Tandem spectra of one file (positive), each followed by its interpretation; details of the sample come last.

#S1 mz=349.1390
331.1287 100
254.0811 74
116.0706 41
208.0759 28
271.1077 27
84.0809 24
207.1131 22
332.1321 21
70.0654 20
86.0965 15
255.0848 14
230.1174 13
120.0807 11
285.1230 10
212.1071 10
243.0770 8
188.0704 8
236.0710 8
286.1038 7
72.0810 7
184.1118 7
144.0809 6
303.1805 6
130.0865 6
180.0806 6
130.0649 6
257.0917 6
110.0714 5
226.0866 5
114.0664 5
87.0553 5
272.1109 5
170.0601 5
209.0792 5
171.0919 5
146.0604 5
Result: Losses from the precursor: H2O to 331.1287. Formula candidates: C17H21N2O6+ (92% of fragment height). If right, neutral C17H20N2O6, [M+H]+. Assuming C17H21N2O6+: peaks explained: 331.1287 C17H19N2O5+, 285.1230 C16H17N2O3+, 271.1077 C15H15N2O3+, 257.0917 C14H13N2O3+, 254.0811 C15H12NO3+, 243.0770 C13H11N2O3+, 236.0710 C15H10NO2+, 230.1174 C14H16NO2+, 226.0866 C14H12NO2+, 212.1071 C14H14NO+, 208.0759 C14H10NO+, 207.1131 C11H15N2O2+, 188.0704 C11H10NO2+, 184.1118 C13H14N+, 180.0806 C13H10N+, 171.0919 C11H11N2+, 170.0601 C11H8NO+, 146.0604 C9H8NO+, 144.0809 C10H10N+, 130.0865 C6H12NO2+, 130.0649 C9H8N+, 120.0807 C8H10N+, 116.0706 C5H10NO2+, 87.0553 C3H7N2O+, 86.0965 C5H12N+, 84.0809 C5H10N+, 72.0810 C4H10N+, 70.0654 C4H8N+. Eluted at 118 s.

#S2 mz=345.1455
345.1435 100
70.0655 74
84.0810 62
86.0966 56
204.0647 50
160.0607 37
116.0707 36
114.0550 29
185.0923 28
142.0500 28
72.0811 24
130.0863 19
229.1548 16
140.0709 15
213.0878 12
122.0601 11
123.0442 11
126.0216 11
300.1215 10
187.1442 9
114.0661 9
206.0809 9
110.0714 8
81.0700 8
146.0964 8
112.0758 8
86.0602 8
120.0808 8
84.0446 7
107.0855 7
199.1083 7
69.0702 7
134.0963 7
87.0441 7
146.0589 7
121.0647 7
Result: Formula candidates: C18H21N2O5+ (93% of fragment height). If right, neutral C18H20N2O5, [M+H]+. Assuming C18H21N2O5+: assigned ions: 300.1215 C17H18NO4+, 213.0878 C9H13N2O4+, 206.0809 C11H12NO3+, 204.0647 C11H10NO3+, 199.1083 C9H15N2O3+, 185.0923 C8H13N2O3+, 160.0607 C6H10NO4+, 146.0964 C10H12N+, 146.0589 C9H8NO+, 142.0500 C6H8NO3+, 140.0709 C7H10NO2+, 134.0963 C9H12N+, 130.0863 C6H12NO2+, 123.0442 C7H7O2+, 122.0601 C7H8NO+, 121.0647 C8H9O+, 120.0808 C8H10N+, 116.0707 C5H10NO2+, 114.0550 C5H8NO2+, 112.0758 C6H10NO+, 107.0855 C8H11+, 87.0441 C4H7O2+, 86.0966 C5H12N+, 86.0602 C4H8NO+, 84.0810 C5H10N+, 84.0446 C4H6NO+, 81.0700 C6H9+, 72.0811 C4H10N+, 70.0655 C4H8N+, 69.0702 C5H9+. Eluted at 124 s.

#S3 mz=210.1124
210.1125 100 precursor
96.0444 31 C5H6NO+
163.0585 14
182.0447 11
122.0600 8 C7H8NO+ (C4H8O2 lost)
84.0809 6 C5H10N+
69.0702 5 C5H9+
110.0601 5 C6H8NO+
193.0987 4
192.1014 4 C11H14NO2+ (H2O lost)
164.0715 4 C9H10NO2+ (C2H6O lost)
70.0653 3 C4H8N+
150.0660 3
165.0548 3 C9H9O3+ (C2H7N lost)
168.0771 3
71.0493 3 C4H7O+
73.0287 2 C3H5O2+
165.1024 2
162.0556 2 C9H8NO2+ (C2H8O lost)
73.0650 2 C4H9O+
105.0698 2 C8H9+
86.0966 2 C5H12N+
149.0961 2 C10H13O+ (CH3NO2 lost)
97.0648 2 C6H9O+
93.0700 2 C7H9+
107.0853 2 C8H11+
107.0491 2 C7H7O+
81.0699 2 C6H9+
95.0490 2 C6H7O+
121.1011 2
82.0650 1 C5H8N+
183.0478 1
133.1012 1
67.0545 1 C5H7+
131.0853 1 C10H11+ (CH5NO3 lost)
175.0869 1
Result: Best ion formula, uncertain: C11H16NO3+. Confidence 0.59. Eluted at 87 s.

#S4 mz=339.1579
84.0809 100 C5H10N+
70.0655 70 C4H8N+
180.0770 56
116.0707 49 C5H10NO2+
154.0860 45 C8H12NO2+
86.0965 36 C5H12N+
339.1540 32 precursor
110.0715 32
150.0551 31 C8H8NO2+
130.0862 30 C6H12NO2+
72.0811 29 C4H10N+
122.0600 24 C7H8NO+
120.0807 24 C8H10N+
136.0761 21 C8H10NO+
209.1284 20 C11H17N2O2+
148.1122 19 C10H14N+
108.0442 19 C6H6NO+
114.0662 17
320.1131 17
321.1449 16 C16H21N2O5+ (H2O lost)
86.0600 16 C4H8NO+
156.0770 15
84.0445 14 C4H6NO+
177.0551 14 C10H9O3+
140.1069 13 C8H14NO+
225.1232 13 C11H17N2O3+
88.0391 13 C3H6NO2+
166.0862 11 C9H12NO2+
168.0648 11 C8H10NO3+
195.0761 11 C9H11N2O3+
302.1050 9
128.0704 7 C6H10NO2+
194.0811 7 C10H12NO3+
293.1510 7 C15H21N2O4+ (CH2O2 lost)
322.1295 7 C16H20NO6+ (NH3 lost)
127.0390 7 C6H7O3+
Result: Best ion formula, uncertain: C16H23N2O6+. This scan alone may not settle the call. Confidence 0.56. Eluted at 88 s.

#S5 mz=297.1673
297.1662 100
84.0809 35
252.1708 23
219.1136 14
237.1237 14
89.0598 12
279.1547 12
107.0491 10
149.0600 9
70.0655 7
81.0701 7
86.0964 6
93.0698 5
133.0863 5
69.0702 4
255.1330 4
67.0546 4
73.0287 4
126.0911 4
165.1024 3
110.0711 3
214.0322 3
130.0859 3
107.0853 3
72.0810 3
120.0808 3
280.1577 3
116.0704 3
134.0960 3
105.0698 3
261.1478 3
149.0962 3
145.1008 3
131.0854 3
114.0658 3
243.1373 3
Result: Fragments with one fitting formula: 145.1008 C11H13+, 131.0854 C10H11+, 120.0808 C8H10N+, 116.0704 C5H10NO2+, 107.0853 C8H11+, 105.0698 C8H9+, 93.0698 C7H9+, 89.0598 C4H9O2+, 86.0964 C5H12N+, 84.0809 C5H10N+, 81.0701 C6H9+, 73.0287 C3H5O2+, 72.0810 C4H10N+, 70.0655 C4H8N+, 69.0702 C5H9+, 67.0546 C5H7+. Possible markers: 89.0598 (polyethylene glycol unit), 86.0964 (leucine or isoleucine immonium), 84.0809 (lysine or pipecolate immonium). Eluted at 151 s.

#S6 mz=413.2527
413.2523 100 precursor
84.0809 18 C5H10N+
70.0654 16 C4H8N+
116.0707 14 C5H10NO2+
86.0965 13 C5H12N+
72.0811 10 C4H10N+
123.0794 7
120.0442 6 C7H6NO+
120.0806 6 C8H10N+
273.1218 5 C15H17N2O3+
126.0217 5
377.2782 5
395.2427 5 C23H31N4O2+ (H2O lost)
130.0863 4 C6H12NO2+
138.0916 4 C8H12NO+
81.0702 4 C6H9+
321.0886 4
166.0866 4 C9H12NO2+
110.0715 4 C5H8N3+
140.0692 4
114.0662 4 C4H8N3O+
126.0917 3 C7H12NO+
188.0708 3 C11H10NO2+
249.1245 3 C13H17N2O3+
121.1014 3
103.0391 3 C4H7O3+
394.2256 3
333.2306 3
395.2932 3
93.0700 3 C7H9+
84.0446 3 C4H6NO+
156.0778 3
260.0930 3
74.0717 3
130.0654 3 C9H8N+
124.0759 3 C7H10NO+
Result: Best ion formula, uncertain: C23H33N4O3+. This scan alone may not settle the call. Confidence 0.68. Eluted at 152 s.

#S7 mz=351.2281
84.0809 100 C5H10N+
222.1490 62 C13H20NO2+
351.2289 58 precursor
130.0863 40 C6H12NO2+
204.1383 30 C13H18NO+
70.0655 25 C4H8N+
86.0965 17 C5H12N+
116.0706 13 C5H10NO2+
72.0811 11 C4H10N+
126.0221 11
120.0809 8 C8H10N+
110.0712 8
119.0856 8 C9H11+
223.1519 8
179.1062 7 C11H15O2+
165.0913 6 C10H13O2+
114.0661 6
290.1050 6
85.0842 6
306.2074 6 C18H28NO3+ (CH3NO lost)
136.0755 5 C8H10NO+
129.1019 5 C6H13N2O+
84.0446 5 C4H6NO+
161.0961 5 C11H13O+
188.0707 5 C11H10NO2+
162.0550 5 C9H8NO2+
334.1338 5
195.0744 5
333.1448 4
271.0597 4
333.0056 4
163.1116 4
320.1581 4
69.0337 3
156.0770 2
83.0492 2
Result: Best ion formula, uncertain: C19H31N2O4+. This scan alone may not settle the call. Confidence 0.80. Eluted at 92 s.

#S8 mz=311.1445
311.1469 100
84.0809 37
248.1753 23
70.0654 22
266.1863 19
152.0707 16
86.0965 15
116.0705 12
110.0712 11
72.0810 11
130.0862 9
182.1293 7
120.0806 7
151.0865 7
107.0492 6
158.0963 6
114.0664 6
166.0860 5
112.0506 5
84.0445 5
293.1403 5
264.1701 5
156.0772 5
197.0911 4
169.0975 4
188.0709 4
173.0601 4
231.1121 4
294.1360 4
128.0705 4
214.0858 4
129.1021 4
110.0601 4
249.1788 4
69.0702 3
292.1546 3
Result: Fragments with one fitting formula: 158.0963 C11H12N+, 120.0806 C8H10N+, 116.0705 C5H10NO2+, 86.0965 C5H12N+, 84.0809 C5H10N+, 84.0445 C4H6NO+, 72.0810 C4H10N+, 70.0654 C4H8N+, 69.0702 C5H9+. Possible markers: 120.0806 (phenylalanine immonium), 86.0965 (leucine or isoleucine immonium), 84.0809 (lysine or pipecolate immonium). Eluted at 109 s.

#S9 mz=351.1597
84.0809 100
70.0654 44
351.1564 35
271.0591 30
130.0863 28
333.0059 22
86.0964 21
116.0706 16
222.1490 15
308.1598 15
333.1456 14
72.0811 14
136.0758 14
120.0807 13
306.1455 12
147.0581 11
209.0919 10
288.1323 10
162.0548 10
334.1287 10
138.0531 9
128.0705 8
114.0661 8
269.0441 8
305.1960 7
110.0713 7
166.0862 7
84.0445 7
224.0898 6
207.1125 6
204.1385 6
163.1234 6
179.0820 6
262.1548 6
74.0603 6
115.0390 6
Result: Fragments with one fitting formula: 120.0807 C8H10N+, 116.0706 C5H10NO2+, 115.0390 C5H7O3+, 86.0964 C5H12N+, 84.0809 C5H10N+, 84.0445 C4H6NO+, 74.0603 C3H8NO+, 72.0811 C4H10N+, 70.0654 C4H8N+. Possible markers: 86.0964 (leucine or isoleucine immonium), 84.0809 (lysine or pipecolate immonium), 70.0654 (proline immonium). Eluted at 89 s.

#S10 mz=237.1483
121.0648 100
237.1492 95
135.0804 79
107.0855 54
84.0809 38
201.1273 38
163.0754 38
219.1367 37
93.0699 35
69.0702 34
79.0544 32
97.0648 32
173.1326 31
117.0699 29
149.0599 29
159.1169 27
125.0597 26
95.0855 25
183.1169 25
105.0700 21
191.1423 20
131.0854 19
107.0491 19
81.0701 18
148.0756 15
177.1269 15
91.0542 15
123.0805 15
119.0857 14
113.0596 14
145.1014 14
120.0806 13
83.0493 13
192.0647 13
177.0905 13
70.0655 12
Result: Losses from the precursor: H2O to 219.1367, 2 H2O to 201.1273, 3 H2O to 183.1169, CH2O2 + H2O to 173.1326. Fragments with one fitting formula: 173.1326 C13H17+, 159.1169 C12H15+, 145.1014 C11H13+, 131.0854 C10H11+, 119.0857 C9H11+, 117.0699 C9H9+, 107.0855 C8H11+, 105.0700 C8H9+, 95.0855 C7H11+, 93.0699 C7H9+, 91.0542 C7H7+, 84.0809 C5H10N+, 81.0701 C6H9+, 79.0544 C6H7+, 70.0655 C4H8N+, 69.0702 C5H9+. Possible markers: 91.0542 (benzyl or tropylium), 84.0809 (lysine or pipecolate immonium). Eluted at 111 s.

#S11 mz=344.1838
70.0654 100 C4H8N+
185.0921 42 C8H13N2O3+
84.0809 35 C5H10N+
86.0965 33 C5H12N+
156.0768 20 C6H10N3O2+
116.0706 20 C5H10NO2+
110.0713 20 C5H8N3+
213.0870 20 C9H13N2O4+
100.0757 17 C5H10NO+
72.0810 17 C4H10N+
344.1828 15 precursor
128.1067 13 C7H14NO+
188.1756 9 C9H22N3O+
229.1552 9 C11H21N2O3+
130.0866 9 C6H12NO2+
167.0808 8 C8H11N2O2+
114.0913 7 C6H12NO+
120.0807 7 C8H10N+
114.0664 7 C4H8N3O+
171.1490 7 C9H19N2O+
213.1597 5 C11H21N2O2+
201.1230 5 C9H17N2O3+
95.0602 5 C5H7N2+
132.1019 5 C6H14NO2+
186.0951 4
129.1022 4 C6H13N2O+
139.0864 4 C7H11N2O+
173.0923 4 C7H13N2O3+
71.0688 4
132.0652 4
84.0445 4
320.0084 4
86.0600 4
200.1392 4
128.0706 4
297.1047 4
Result: Ion C15H26N3O6+, likely [M+H]+ of C15H25N3O6; structure open. Confidence 0.90. Eluted at 90 s.
Ranked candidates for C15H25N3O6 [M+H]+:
  Asp-Pro-Ile, CCC(C)C(NC(=O)C1CCCN1C(=O)C(N)CC(=O)O)C(=O)O (10%)
  something else (90%)

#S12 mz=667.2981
142.0863 100 C7H12NO2+
182.0811 59 C9H12NO3+
164.0706 53 C9H10NO2+
140.0706 43 C7H10NO2+
204.0655 38 C11H10NO3+
313.1175 27 C17H17N2O4+
124.0756 24 C7H10NO+
174.0550 20 C10H8NO2+
206.0810 19 C11H12NO3+
345.1438 17 C18H21N2O5+
70.0654 10 C4H8N+
122.0599 10 C7H8NO+
154.0862 9 C8H12NO2+
136.0757 9 C8H10NO+
116.0708 9 C5H10NO2+
323.1602 8 C16H23N2O5+
143.0896 7
86.0964 7 C5H12N+
331.1281 6 C17H19N2O5+
84.0810 6 C5H10N+
110.0600 6 C6H8NO+
183.0849 6
305.1484 6 C16H21N2O4+
494.1896 5
205.0699 5
346.1484 4
321.1445 4 C16H21N2O5+
314.1212 4
146.0600 4
72.0810 4
165.0737 4
285.1233 3
148.0759 3
192.0652 3
110.0712 2
496.2079 2
Result: Best ion formula, uncertain: C34H43N4O10+. Confidence 0.59. Eluted at 140 s.

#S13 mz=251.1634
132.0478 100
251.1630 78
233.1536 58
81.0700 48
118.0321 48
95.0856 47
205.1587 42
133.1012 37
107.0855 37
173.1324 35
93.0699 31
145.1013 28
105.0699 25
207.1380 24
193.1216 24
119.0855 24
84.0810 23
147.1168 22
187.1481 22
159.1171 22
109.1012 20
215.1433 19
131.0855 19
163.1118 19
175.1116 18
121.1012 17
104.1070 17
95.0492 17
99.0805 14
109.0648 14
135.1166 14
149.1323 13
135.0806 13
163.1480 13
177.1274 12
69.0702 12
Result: Losses from the precursor: H2O to 233.1536, 2 H2O to 215.1433, CH2O2 to 205.1587, CH2O2 + H2O to 187.1481. Fragments with one fitting formula: 173.1324 C13H17+, 163.1480 C12H19+, 159.1171 C12H15+, 149.1323 C11H17+, 147.1168 C11H15+, 145.1013 C11H13+, 135.1166 C10H15+, 131.0855 C10H11+, 119.0855 C9H11+, 109.1012 C8H13+, 107.0855 C8H11+, 105.0699 C8H9+, 104.1070 C5H14NO+, 95.0856 C7H11+, 93.0699 C7H9+, 84.0810 C5H10N+, 81.0700 C6H9+, 69.0702 C5H9+. Possible markers: 104.1070 (choline), 84.0810 (lysine or pipecolate immonium). Eluted at 117 s.

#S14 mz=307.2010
307.2005 100 precursor
84.0809 39 C5H10N+
136.1120 21 C9H14N+
130.0863 17 C6H12NO2+
289.1158 16
86.0966 15 C5H12N+
70.0654 13 C4H8N+
72.0811 7 C4H10N+
116.0708 6 C5H10NO2+
221.0906 6 C11H13N2O3+ (C6H14 lost)
126.0914 5 C7H12NO+
102.0913 5 C5H12NO+
128.1069 5 C7H14NO+
110.0710 5
60.0448 5 C2H6NO+
262.0735 4
124.0391 4 C6H6NO2+
120.0805 4 C8H10N+
265.1903 4 C15H25N2O2+ (C2H2O lost)
121.0648 4 C8H9O+
263.2106 4 C16H27N2O+ (CO2 lost)
84.0445 4 C4H6NO+
229.0968 3
107.0853 3 C8H11+
87.0441 3 C4H7O2+
146.0597 3 C9H8NO+
188.0701 3
264.2061 3
243.0774 3
98.0598 3 C5H8NO+
230.0811 3
247.1055 3
137.1070 2 C8H13N2+
290.0994 2
156.0775 2
289.1470 2
Result: Ion C17H27N2O3+, likely [M+H]+ of C17H26N2O3; structure open. Confidence 0.78. Eluted at 88 s.
Ranked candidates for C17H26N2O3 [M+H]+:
  CC(=O)NC(CCCCNCCCc1ccccc1)C(=O)O (in silico) (15%)
  something else (85%)

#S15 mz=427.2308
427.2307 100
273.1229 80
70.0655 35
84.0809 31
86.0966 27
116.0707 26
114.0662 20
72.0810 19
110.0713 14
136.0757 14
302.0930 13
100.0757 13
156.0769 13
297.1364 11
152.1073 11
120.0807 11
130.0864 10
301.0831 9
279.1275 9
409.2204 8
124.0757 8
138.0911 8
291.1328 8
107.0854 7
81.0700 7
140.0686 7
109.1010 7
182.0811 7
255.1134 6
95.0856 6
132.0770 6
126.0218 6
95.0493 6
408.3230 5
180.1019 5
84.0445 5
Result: Fragments with one fitting formula: 120.0807 C8H10N+, 116.0707 C5H10NO2+, 109.1010 C8H13+, 107.0854 C8H11+, 95.0856 C7H11+, 86.0966 C5H12N+, 84.0809 C5H10N+, 84.0445 C4H6NO+, 81.0700 C6H9+, 72.0810 C4H10N+, 70.0655 C4H8N+. Possible markers: 86.0966 (leucine or isoleucine immonium), 84.0809 (lysine or pipecolate immonium), 70.0655 (proline immonium). Eluted at 148 s.

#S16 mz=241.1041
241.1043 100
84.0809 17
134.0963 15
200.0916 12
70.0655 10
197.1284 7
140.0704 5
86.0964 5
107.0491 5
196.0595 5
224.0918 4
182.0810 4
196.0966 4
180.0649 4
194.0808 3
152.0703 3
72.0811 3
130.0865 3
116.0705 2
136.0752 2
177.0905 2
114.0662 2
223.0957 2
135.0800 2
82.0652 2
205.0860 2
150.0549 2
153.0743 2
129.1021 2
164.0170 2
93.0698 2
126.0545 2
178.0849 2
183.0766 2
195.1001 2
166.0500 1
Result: Losses from the precursor: CH2O2 to 195.1001. Fragments with one fitting formula: 134.0963 C9H12N+, 116.0705 C5H10NO2+, 86.0964 C5H12N+, 84.0809 C5H10N+, 82.0652 C5H8N+. Possible markers: 86.0964 (leucine or isoleucine immonium), 84.0809 (lysine or pipecolate immonium). Eluted at 90 s.

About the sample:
Source: Mus musculus
Instrument: Q Exactive
Preparation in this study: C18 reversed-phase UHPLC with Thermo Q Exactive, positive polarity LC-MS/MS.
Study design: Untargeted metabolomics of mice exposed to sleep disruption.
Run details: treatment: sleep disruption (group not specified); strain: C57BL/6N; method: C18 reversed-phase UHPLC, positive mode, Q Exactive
Data set: ONR MouseStudy
Tags: Sleep disruption
MassIVE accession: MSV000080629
